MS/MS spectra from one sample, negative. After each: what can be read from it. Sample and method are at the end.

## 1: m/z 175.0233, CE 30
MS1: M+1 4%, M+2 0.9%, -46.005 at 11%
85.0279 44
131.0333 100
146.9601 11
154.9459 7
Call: Tentative composition C6H7O6-. May be an in-source fragment. Estimated probability 0.88. Observed at 464 s.
Fragment ions: 131.0333: C5H7O4- (CO2 lost); 85.0279: C4H5O2- (C2H2O4 lost)

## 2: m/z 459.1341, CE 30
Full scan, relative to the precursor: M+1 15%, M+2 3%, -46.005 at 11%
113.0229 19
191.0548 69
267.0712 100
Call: Tentative composition C15H22F3N4O9-. Another ion of the same compound would help confirm this. Estimated probability 0.80. Observed at 550 s.

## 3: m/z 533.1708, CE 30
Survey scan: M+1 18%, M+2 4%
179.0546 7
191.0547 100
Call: Tentative composition C19H33O17-. Estimated probability 0.63. Observed at 539 s.
Fragment ions: 191.0547: C7H11O6-; 179.0546: C6H11O6-
Ranked candidates for C19H34O17 [M-H]-: OCC1OC(OC(CO)C2OC(O)C(O)C(O)C2OC2OC(CO)C(O)C(O)C2O)C(O)C(O)C1O 0.12; other 0.88

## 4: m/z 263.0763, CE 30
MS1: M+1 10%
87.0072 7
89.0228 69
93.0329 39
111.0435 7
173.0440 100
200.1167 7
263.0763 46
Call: Tentative composition C10H15O8-. Estimated probability 0.71. Observed at 504 s.
Fragment ions: 263.0763: precursor; 173.0440: C7H9O5- (C3H6O3 lost); 111.0435: C6H7O2-; 93.0329: C6H5O-; 89.0228: C3H5O3-; 87.0072: C3H3O3-

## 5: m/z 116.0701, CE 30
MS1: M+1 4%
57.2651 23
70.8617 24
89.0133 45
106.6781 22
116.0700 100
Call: Composition C5H10NO2-; not identified further. May be an in-source fragment. Observed at 516 s.

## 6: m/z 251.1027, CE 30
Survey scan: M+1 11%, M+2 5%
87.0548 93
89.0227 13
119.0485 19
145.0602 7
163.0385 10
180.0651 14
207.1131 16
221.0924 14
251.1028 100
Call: [M-H]- of C12H16N2O4; a weak lead is CC(N)C(=O)NC(Cc1ccc(O)cc1)C(=O)O or something close to it. Likely class: Carboxylic acids and derivatives. Estimated probability 0.69. Observed at 480 s.
Fragment ions: 251.1028: precursor; 221.0924: C11H13N2O3- (CH2O lost); 207.1131: C11H15N2O2- (CO2 lost); 180.0651: C9H10NO3- (C3H5NO lost); 163.0385: C9H7O3- (C3H8N2O lost); 145.0602: C5H9N2O3-; 119.0485: C8H7O-; 89.0227: C3H5O3-; 87.0548: C3H7N2O-
Ranked candidates for C12H16N2O4 [M-H]-: CC(N)C(=O)NC(Cc1ccc(O)cc1)C(=O)O 0.69; other 0.31

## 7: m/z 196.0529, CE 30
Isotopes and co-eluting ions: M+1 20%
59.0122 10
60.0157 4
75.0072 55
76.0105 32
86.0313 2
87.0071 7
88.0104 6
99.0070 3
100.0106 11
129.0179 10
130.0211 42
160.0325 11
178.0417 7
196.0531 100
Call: Composition C6H11O7-; not identified further. What was isolated is the M+1 isotope of that ion. Observed at 622 s.

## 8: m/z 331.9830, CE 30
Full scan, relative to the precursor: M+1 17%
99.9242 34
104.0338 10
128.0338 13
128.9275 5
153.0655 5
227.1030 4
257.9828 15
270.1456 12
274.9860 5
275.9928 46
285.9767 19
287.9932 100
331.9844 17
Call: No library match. Formula: undetermined. Neutral losses: CO2 to 287.9932, CH2O2 to 285.9767, C2H2O3 to 257.9828. Fragments with one fitting formula: 128.0338 C5H6NO3-, 104.0338 C3H6NO3-. Observed at 546 s.

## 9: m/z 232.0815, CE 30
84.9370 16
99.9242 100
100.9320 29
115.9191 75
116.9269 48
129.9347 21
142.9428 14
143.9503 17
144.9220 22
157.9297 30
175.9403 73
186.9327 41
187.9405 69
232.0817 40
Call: Reads as inorganic or metal-containing ion. Estimated probability 0.80. The spectrum may be mixed. Observed at 495 s.

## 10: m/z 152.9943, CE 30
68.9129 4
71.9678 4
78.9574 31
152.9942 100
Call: Tentative composition C3H6O5P-. Estimated probability 0.81. Observed at 481 s.
Fragment ions: 152.9942: precursor; 78.9574: O3P- (C3H6O2 lost)

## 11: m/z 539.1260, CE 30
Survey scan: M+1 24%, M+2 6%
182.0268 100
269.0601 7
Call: Tentatively 3-(Cystein-S-yl)paracetamol, CC(=O)Nc1ccc(O)c(SCC(N)C(=O)O)c1 (C11H14N2O4S, [2M-H]-). Likely class: Carboxylic acids and derivatives. Another ion of the same compound would help confirm this. Estimated probability 0.63. Observed at 462 s.
Fragment ions: 182.0268: C8H8NO2S-

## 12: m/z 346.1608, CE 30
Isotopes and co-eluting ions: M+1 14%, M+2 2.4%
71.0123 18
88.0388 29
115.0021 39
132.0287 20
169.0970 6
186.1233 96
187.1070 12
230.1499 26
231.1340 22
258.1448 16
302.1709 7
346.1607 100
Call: [M-H]- of C14H25N3O7; a weak lead is Ile-Thr-Asp, CCC(C)C(N)C(=O)NC(C(=O)NC(CC(=O)O)C(=O)O)C(C)O or something close to it. Likely class: Polypeptides. Estimated probability 0.51. Observed at 492 s.
Fragment ions: 346.1607: precursor; 302.1709: C13H24N3O5- (CO2 lost); 231.1340: C10H19N2O4-; 187.1070: C8H15N2O3-; 186.1233: C8H16N3O2-; 169.0970: C8H13N2O2-; 132.0287: C4H6NO4-; 115.0021: C4H3O4-; 88.0388: C3H6NO2-; 71.0123: C3H3O2-

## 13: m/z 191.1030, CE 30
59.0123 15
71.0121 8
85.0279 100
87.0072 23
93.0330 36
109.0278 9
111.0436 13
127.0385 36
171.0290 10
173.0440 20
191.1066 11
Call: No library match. Formula: undetermined. Fragments with one fitting formula: 87.0072 C3H3O3-, 71.0121 C3H3O2-, 59.0123 C2H3O2-. The spectrum may be mixed. Observed at 581 s.

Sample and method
Sample origin: Homo sapiens
Mass spectrometer: Thermo Q Exactive Plus Orbitrap
Study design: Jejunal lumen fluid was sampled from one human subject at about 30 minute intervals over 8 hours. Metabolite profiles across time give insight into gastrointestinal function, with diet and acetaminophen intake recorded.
Method: HILIC, negative mode
Material: jejunum lumen supernatant
Time: time point 13
This injection: factor: Time point 13
Study: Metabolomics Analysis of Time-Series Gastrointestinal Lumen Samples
